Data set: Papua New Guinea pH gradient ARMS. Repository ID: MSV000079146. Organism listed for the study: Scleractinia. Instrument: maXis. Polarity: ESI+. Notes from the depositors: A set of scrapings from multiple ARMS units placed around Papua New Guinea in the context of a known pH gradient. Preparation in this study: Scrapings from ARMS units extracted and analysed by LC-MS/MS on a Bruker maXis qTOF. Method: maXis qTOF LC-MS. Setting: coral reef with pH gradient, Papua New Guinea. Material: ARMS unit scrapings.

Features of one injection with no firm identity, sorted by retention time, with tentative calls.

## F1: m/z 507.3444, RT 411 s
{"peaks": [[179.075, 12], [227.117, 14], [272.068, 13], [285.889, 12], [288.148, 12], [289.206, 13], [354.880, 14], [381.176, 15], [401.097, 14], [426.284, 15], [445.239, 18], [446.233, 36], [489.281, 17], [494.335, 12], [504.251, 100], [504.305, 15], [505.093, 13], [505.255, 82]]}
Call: Ion formula probably C26H52O7P+. Another ion of the same compound would help confirm this.

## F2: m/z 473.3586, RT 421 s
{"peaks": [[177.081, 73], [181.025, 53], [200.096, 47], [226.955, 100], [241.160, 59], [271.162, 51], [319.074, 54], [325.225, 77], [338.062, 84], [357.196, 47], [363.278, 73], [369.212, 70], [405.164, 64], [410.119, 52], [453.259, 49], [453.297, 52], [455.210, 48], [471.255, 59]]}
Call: Ion formula probably C30H49O4+. This scan alone may not settle the call.

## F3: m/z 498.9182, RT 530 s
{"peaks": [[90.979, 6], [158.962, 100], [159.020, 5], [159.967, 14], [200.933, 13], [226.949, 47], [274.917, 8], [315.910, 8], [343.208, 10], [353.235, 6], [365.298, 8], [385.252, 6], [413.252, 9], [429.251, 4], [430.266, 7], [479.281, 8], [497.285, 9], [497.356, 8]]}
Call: Likely inorganic or metal-containing ion.

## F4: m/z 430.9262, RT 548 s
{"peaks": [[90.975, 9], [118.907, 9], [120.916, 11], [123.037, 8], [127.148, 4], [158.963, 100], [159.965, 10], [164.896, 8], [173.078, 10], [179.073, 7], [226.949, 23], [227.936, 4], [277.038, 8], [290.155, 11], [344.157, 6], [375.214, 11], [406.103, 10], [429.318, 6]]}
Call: Likely inorganic or metal-containing ion.

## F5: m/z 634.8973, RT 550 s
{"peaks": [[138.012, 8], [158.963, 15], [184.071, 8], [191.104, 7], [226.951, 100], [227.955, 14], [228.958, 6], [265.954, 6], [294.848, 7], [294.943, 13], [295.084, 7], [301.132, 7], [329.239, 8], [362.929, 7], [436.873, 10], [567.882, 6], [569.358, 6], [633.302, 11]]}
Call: Likely inorganic or metal-containing ion. This scan alone may not settle the call.

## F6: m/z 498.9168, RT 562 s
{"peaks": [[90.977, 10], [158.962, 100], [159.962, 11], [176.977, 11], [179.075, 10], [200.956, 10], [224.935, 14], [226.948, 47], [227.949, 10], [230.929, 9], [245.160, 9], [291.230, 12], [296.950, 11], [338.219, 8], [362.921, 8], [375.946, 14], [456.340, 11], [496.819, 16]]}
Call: Likely inorganic or metal-containing ion. This scan alone may not settle the call.

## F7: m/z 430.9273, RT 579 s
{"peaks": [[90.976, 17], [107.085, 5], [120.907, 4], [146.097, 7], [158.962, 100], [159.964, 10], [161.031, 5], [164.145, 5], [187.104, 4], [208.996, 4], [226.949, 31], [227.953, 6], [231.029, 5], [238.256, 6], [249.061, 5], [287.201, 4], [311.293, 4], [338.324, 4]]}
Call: Likely inorganic or metal-containing ion.

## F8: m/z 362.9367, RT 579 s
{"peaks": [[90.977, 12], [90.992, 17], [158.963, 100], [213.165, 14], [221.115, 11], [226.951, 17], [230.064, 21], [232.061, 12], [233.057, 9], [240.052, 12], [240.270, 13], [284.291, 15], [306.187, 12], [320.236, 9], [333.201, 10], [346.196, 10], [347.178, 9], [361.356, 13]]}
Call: Likely inorganic or metal-containing ion. This scan alone may not settle the call.

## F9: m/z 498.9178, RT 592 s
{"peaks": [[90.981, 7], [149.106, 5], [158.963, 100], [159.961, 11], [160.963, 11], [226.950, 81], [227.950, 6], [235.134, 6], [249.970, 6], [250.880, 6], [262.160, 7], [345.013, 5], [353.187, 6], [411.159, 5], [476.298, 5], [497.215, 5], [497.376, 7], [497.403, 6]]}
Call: Likely inorganic or metal-containing ion. This scan alone may not settle the call.

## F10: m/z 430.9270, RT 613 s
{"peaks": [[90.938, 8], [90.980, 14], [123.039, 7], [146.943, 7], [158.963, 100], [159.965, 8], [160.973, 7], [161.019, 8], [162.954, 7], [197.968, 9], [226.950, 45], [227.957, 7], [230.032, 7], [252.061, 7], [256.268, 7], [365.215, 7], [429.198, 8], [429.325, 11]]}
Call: Likely inorganic or metal-containing ion. This scan alone may not settle the call.

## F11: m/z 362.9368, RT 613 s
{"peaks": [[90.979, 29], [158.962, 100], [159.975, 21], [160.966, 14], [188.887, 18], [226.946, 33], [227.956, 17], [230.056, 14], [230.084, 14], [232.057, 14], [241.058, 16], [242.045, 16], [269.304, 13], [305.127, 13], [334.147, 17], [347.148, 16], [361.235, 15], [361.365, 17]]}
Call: Likely inorganic or metal-containing ion. This scan alone may not settle the call.

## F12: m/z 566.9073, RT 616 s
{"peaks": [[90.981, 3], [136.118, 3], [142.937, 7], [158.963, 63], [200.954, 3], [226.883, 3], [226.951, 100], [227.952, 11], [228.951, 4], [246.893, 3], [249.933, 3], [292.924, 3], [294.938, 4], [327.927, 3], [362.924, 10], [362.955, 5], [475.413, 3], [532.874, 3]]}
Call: Likely inorganic or metal-containing ion.

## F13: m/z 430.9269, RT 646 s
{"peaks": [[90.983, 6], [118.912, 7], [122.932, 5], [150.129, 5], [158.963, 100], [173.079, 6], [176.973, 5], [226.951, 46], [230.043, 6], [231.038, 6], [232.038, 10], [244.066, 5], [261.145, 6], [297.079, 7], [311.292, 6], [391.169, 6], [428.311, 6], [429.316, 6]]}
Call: Likely inorganic or metal-containing ion. This scan alone may not settle the call.

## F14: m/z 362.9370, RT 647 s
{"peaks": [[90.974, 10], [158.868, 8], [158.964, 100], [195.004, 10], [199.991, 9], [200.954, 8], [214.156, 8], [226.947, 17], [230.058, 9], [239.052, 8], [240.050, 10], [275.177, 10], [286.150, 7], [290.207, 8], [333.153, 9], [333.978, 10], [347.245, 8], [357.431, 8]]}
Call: Likely inorganic or metal-containing ion. This scan alone may not settle the call.

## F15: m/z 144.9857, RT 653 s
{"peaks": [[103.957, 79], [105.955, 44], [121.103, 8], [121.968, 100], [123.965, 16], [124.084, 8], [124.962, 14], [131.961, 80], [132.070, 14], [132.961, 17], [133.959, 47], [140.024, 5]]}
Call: Likely inorganic or metal-containing ion.

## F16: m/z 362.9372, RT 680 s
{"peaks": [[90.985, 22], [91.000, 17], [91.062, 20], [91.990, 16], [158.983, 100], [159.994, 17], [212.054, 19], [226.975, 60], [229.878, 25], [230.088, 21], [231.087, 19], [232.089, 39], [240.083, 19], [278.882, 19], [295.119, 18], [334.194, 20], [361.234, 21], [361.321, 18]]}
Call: Likely inorganic or metal-containing ion. This scan alone may not settle the call.

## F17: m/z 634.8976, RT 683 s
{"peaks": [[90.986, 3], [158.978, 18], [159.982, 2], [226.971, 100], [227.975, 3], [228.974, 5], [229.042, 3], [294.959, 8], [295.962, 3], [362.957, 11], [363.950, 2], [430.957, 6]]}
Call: Likely inorganic or metal-containing ion.

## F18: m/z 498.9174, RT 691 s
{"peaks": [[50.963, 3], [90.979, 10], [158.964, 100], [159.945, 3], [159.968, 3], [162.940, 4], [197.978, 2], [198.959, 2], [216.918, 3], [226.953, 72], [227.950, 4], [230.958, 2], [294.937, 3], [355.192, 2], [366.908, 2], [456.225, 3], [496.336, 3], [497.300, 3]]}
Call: Likely inorganic or metal-containing ion.

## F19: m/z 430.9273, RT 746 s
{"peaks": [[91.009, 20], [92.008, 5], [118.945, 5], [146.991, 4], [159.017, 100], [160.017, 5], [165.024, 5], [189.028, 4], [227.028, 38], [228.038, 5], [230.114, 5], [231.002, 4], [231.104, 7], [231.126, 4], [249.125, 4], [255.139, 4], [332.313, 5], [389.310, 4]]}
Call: Likely inorganic or metal-containing ion. This scan alone may not settle the call.

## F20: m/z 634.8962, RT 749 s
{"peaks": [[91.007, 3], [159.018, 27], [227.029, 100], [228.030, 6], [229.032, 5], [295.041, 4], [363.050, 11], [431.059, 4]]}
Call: Likely inorganic or metal-containing ion. This scan alone may not settle the call.

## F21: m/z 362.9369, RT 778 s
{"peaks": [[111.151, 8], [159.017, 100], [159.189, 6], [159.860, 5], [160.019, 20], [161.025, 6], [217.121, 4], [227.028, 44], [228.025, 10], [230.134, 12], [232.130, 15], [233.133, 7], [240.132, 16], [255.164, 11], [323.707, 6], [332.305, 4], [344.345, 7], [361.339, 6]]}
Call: Likely inorganic or metal-containing ion. This scan alone may not settle the call.

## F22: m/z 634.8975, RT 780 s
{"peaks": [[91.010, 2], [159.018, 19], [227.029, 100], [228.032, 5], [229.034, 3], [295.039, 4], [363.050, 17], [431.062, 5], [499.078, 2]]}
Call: Likely inorganic or metal-containing ion. This scan alone may not settle the call.

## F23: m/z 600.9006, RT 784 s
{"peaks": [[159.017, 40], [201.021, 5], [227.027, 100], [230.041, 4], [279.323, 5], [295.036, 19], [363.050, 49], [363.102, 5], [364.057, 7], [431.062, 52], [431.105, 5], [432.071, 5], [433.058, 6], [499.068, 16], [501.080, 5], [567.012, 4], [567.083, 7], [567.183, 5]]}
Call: Likely inorganic or metal-containing ion. This scan alone may not settle the call.

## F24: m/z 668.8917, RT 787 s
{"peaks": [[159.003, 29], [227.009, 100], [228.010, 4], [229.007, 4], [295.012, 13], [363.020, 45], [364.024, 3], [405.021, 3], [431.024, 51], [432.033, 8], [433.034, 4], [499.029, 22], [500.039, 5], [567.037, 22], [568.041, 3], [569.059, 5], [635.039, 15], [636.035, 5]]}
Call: Likely inorganic or metal-containing ion. This scan alone may not settle the call.
